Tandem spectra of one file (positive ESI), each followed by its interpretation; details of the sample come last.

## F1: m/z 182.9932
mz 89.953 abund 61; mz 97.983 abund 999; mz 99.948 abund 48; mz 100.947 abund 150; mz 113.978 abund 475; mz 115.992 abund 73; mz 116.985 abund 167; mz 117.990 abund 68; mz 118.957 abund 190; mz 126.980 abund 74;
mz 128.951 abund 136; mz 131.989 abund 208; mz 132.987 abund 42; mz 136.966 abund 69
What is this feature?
Reads as inorganic or metal-containing ion. It comes off at 16.0 min.

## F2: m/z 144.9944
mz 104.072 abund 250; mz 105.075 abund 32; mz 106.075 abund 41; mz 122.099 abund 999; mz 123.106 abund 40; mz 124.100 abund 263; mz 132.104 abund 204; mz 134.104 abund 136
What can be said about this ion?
Unassigned. It comes off at 26.7 min.

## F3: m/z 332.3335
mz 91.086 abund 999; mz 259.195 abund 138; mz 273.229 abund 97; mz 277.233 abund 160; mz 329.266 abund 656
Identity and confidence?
Best ion formula, uncertain: C23H42N+. It comes off at 14.7 min.

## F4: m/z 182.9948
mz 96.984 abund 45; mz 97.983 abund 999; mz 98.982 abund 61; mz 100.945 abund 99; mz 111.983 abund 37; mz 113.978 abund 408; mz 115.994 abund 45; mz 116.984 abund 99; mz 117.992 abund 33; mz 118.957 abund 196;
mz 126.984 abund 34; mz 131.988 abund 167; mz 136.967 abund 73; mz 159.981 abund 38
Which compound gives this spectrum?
Reads as inorganic or metal-containing ion. It comes off at 28.0 min.

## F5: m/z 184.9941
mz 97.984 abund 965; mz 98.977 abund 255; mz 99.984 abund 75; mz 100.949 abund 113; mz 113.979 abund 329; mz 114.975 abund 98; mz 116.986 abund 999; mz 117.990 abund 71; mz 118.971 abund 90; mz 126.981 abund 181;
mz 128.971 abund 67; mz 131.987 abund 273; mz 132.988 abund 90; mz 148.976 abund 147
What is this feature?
Reads as inorganic or metal-containing ion. It comes off at 15.8 min.

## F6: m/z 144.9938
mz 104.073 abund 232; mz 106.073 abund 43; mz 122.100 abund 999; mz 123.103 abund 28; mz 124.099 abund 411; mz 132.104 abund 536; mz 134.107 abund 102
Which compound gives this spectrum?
Unknown. It comes off at 11.2 min.

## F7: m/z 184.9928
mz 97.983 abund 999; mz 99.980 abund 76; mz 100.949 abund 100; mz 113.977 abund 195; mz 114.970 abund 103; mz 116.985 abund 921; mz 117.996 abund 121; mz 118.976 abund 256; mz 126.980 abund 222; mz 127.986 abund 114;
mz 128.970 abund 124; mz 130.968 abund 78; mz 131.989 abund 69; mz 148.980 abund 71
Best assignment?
Reads as inorganic or metal-containing ion. It comes off at 27.8 min.

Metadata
Acquired on: micrOTOF-Q II
Study design: Hearts of C3H/HeJ mice infected with Trypanosoma cruzi were extracted into aqueous and organic fractions and profiled by LC-MS to study determinants of Chagas disease progression. Samples cover different infection durations and extract types, plus QC, blanks and check mixes.
Run details: run type: blank
Data set: Determinants of Chagas disease progression
